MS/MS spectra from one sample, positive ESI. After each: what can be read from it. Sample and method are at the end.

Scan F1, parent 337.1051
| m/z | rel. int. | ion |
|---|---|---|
| 337.1051 | 100 | precursor |
| 81.0702 | 14 | C6H9+ |
| 225.0529 | 12 |  |
| 109.0650 | 9 | C7H9O+ |
| 95.0857 | 8 | C7H11+ |
| 93.0701 | 7 | C7H9+ |
| 127.0756 | 6 | C7H11O2+ |
| 109.1015 | 5 | C8H13+ |
| 319.2271 | 5 |  |
| 107.0857 | 5 | C8H11+ |
| 99.0807 | 4 | C6H11O+ |
| 67.0548 | 4 | C5H7+ |
| 121.1014 | 4 |  |
| 98.9845 | 4 |  |
| 151.1122 | 4 | C10H15O+ |
| 111.0806 | 4 | C7H11O+ |
| 69.0703 | 4 | C5H9+ |
| 71.0860 | 4 | C5H11+ |
| 133.1013 | 4 |  |
| 119.0858 | 3 | C9H11+ |
| 83.0858 | 3 | C6H11+ |
| 123.0807 | 3 |  |
| 125.0965 | 3 |  |
| 55.0549 | 3 | C4H7+ |
| 121.0651 | 3 | C8H9O+ |
| 79.0546 | 3 | C6H7+ |
| 99.0443 | 3 | C5H7O2+ |
| 207.1385 | 3 |  |
Interpretation: Ion C18H18NaO5+, likely [M+Na]+ of C18H18O5; structure open. A better scan would help confirm this. Estimated probability 0.78. Retention time: 238 s.

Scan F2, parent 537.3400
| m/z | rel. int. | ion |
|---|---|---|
| 149.0600 | 100 | C9H9O2+ |
| 125.0963 | 66 |  |
| 107.0856 | 49 | C8H11+ |
| 537.3452 | 47 | precursor |
| 109.1014 | 45 | C8H13+ |
| 150.0634 | 42 |  |
| 81.0701 | 40 | C6H9+ |
| 95.0857 | 38 | C7H11+ |
| 93.0700 | 36 | C7H9+ |
| 133.1013 | 34 |  |
| 97.1014 | 33 | C7H13+ |
| 275.2006 | 31 | C18H27O2+ |
| 127.1119 | 30 | C8H15O+ |
| 121.1013 | 29 |  |
| 119.0859 | 28 | C9H11+ |
| 149.0966 | 28 |  |
| 163.1120 | 28 | C11H15O+ |
| 151.1120 | 26 | C10H15O+ |
| 123.0807 | 26 |  |
| 95.0492 | 25 | C6H7O+ |
| 137.0964 | 25 | C9H13O+ |
| 135.0807 | 25 |  |
| 105.0701 | 24 | C8H9+ |
| 109.0649 | 24 | C7H9O+ |
| 97.0650 | 24 | C6H9O+ |
| 143.1069 | 23 | C8H15O2+ |
| 155.1069 | 23 | C9H15O2+ |
| 153.0913 | 23 | C9H13O2+ |
Interpretation: Best ion formula, uncertain: C30H49O8+. Likely class: Prenol lipids. Estimated probability 0.82. Retention time: 239 s.

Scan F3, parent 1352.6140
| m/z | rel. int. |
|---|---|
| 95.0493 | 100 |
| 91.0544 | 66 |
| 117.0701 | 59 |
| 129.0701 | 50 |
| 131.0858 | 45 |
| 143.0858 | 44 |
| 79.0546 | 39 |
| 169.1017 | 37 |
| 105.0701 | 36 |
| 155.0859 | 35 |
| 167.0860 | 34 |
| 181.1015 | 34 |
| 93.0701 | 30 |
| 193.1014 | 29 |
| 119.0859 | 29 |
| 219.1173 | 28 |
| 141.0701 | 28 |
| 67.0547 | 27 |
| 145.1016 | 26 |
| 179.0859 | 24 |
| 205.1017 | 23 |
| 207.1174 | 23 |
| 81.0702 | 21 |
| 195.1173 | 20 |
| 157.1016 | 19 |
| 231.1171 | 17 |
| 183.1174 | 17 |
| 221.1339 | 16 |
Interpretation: Fragments with one fitting formula: 169.1017 C13H13+, 157.1016 C12H13+, 155.0859 C12H11+, 145.1016 C11H13+, 143.0858 C11H11+, 141.0701 C11H9+, 131.0858 C10H11+, 129.0701 C10H9+, 119.0859 C9H11+, 117.0701 C9H9+, 105.0701 C8H9+, 93.0701 C7H9+, 91.0544 C7H7+, 81.0702 C6H9+, 79.0546 C6H7+, 67.0547 C5H7+. Commonly read as 91.0544 (benzyl or tropylium), though other structures fit. Retention time: 239 s.

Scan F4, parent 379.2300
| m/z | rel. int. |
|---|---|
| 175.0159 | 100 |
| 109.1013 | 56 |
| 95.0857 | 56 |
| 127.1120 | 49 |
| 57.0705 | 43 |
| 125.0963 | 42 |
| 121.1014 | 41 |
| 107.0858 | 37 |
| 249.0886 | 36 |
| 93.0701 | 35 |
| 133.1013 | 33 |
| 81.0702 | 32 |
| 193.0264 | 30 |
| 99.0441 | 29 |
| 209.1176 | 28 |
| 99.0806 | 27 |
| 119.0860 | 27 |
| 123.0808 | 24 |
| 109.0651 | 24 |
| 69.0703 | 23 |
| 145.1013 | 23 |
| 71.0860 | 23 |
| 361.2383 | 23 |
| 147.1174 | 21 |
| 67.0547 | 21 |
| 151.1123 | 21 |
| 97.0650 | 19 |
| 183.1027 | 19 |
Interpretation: Fragments with one fitting formula: 147.1174 C11H15+, 119.0860 C9H11+, 109.1013 C8H13+, 107.0858 C8H11+, 95.0857 C7H11+, 93.0701 C7H9+, 81.0702 C6H9+, 71.0860 C5H11+, 69.0703 C5H9+, 67.0547 C5H7+, 57.0705 C4H9+. Retention time: 240 s.

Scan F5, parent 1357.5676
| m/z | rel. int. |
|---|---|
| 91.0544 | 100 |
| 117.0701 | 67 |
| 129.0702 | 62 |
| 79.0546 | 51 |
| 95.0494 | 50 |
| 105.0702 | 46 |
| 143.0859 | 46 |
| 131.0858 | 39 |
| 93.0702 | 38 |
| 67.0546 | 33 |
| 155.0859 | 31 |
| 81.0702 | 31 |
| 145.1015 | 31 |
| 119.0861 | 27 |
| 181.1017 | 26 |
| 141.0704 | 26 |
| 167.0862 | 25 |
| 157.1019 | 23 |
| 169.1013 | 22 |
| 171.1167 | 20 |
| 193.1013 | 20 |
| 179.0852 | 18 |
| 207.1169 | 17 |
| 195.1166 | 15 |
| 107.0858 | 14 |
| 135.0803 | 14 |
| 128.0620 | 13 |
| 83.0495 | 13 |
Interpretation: Fragments with one fitting formula: 157.1019 C12H13+, 155.0859 C12H11+, 145.1015 C11H13+, 143.0859 C11H11+, 141.0704 C11H9+, 131.0858 C10H11+, 129.0702 C10H9+, 119.0861 C9H11+, 117.0701 C9H9+, 107.0858 C8H11+, 105.0702 C8H9+, 93.0702 C7H9+, 91.0544 C7H7+, 81.0702 C6H9+, 79.0546 C6H7+, 67.0546 C5H7+. Commonly read as 91.0544 (benzyl or tropylium), though other structures fit. Retention time: 240 s.

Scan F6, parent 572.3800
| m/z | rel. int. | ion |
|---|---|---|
| 59.0497 | 100 | C3H7O+ |
| 109.1014 | 92 | C8H13+ |
| 125.0963 | 80 |  |
| 127.1119 | 61 | C8H15O+ |
| 107.0858 | 58 | C8H11+ |
| 93.0701 | 56 | C7H9+ |
| 95.0857 | 54 | C7H11+ |
| 123.0807 | 52 |  |
| 81.0702 | 52 | C6H9+ |
| 209.1541 | 52 | C13H21O2+ |
| 151.1120 | 47 | C10H15O+ |
| 133.1013 | 43 |  |
| 121.1014 | 38 |  |
| 227.1279 | 38 | C12H19O4+ |
| 85.0650 | 37 | C5H9O+ |
| 99.0442 | 37 | C5H7O2+ |
| 71.0495 | 36 | C4H7O+ |
| 119.0858 | 36 | C9H11+ |
| 97.1013 | 34 | C7H13+ |
| 111.0806 | 32 | C7H11O+ |
| 143.1069 | 32 | C8H15O2+ |
| 109.0651 | 31 | C7H9O+ |
| 67.0547 | 30 | C5H7+ |
| 95.0493 | 28 | C6H7O+ |
| 83.0494 | 28 | C5H7O+ |
| 99.0807 | 28 | C6H11O+ |
| 153.0914 | 28 | C9H13O2+ |
| 163.1118 | 27 | C11H15O+ |
Interpretation: Best ion formula, uncertain: C30H54NO9+. Another ion of the same compound would help confirm this. Estimated probability 0.73. Retention time: 239 s.

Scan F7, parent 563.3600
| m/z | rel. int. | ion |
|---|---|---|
| 563.3608 | 100 | precursor |
| 125.0963 | 77 |  |
| 95.0857 | 53 | C7H11+ |
| 227.1278 | 42 |  |
| 109.1013 | 38 | C8H13+ |
| 93.0701 | 37 | C7H9+ |
| 107.0857 | 37 | C8H11+ |
| 81.0702 | 36 | C6H9+ |
| 97.1014 | 35 | C7H13+ |
| 189.1123 | 30 | C9H17O4+ |
| 97.0651 | 28 | C6H9O+ |
| 67.0547 | 28 | C5H7+ |
| 121.1016 | 28 |  |
| 83.0858 | 28 | C6H11+ |
| 133.1015 | 27 |  |
| 111.0807 | 27 | C7H11O+ |
| 99.0807 | 25 | C6H11O+ |
| 123.0806 | 23 |  |
| 149.0964 | 22 |  |
| 85.0651 | 21 | C5H9O+ |
| 135.0806 | 21 |  |
| 127.1119 | 20 | C8H15O+ |
| 109.0650 | 20 | C7H9O+ |
| 119.0858 | 20 | C9H11+ |
| 69.0703 | 20 | C5H9+ |
| 245.1379 | 19 |  |
| 55.0548 | 19 | C4H7+ |
| 137.0964 | 18 | C9H13O+ |
Interpretation: Best ion formula, uncertain: C30H52NaO8+. A better scan would help confirm this. Estimated probability 0.65. Retention time: 238 s.

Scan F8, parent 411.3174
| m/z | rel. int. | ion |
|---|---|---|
| 71.0859 | 100 | C5H11+ |
| 99.0806 | 100 | C6H11O+ |
| 277.2162 | 77 | C18H29O2+ |
| 93.0701 | 70 | C7H9+ |
| 81.0702 | 65 | C6H9+ |
| 95.0856 | 50 | C7H11+ |
| 67.0547 | 48 | C5H7+ |
| 295.2267 | 44 | C18H31O3+ |
| 125.0963 | 43 |  |
| 107.0857 | 40 | C8H11+ |
| 109.1014 | 38 | C8H13+ |
| 111.0806 | 36 | C7H11O+ |
| 97.1014 | 34 | C7H13+ |
| 121.1013 | 32 |  |
| 83.0858 | 31 | C6H11+ |
| 177.1276 | 29 | C12H17O+ |
| 133.1015 | 29 |  |
| 165.1277 | 29 | C11H17O+ |
| 99.0442 | 28 | C5H7O2+ |
| 151.1120 | 26 | C10H15O+ |
| 135.1170 | 26 | C10H15+ |
| 147.1170 | 25 | C11H15+ |
| 105.0700 | 24 | C8H9+ |
| 149.1328 | 23 | C11H17+ |
| 119.0858 | 22 | C9H11+ |
| 55.0548 | 22 | C4H7+ |
| 69.0703 | 22 | C5H9+ |
| 79.0545 | 20 | C6H7+ |
Interpretation: Best ion formula, uncertain: C23H43N2O4+. A better scan would help confirm this. Estimated probability 0.58. Retention time: 240 s.

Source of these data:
Sample origin: Homo sapiens
Mass spectrometer: Q Exactive
Sample metadata: material: arm skin swab; extract: ethanol-water (9:1); method: C18 reverse phase, positive ESI, Q Exactive; time: day 7
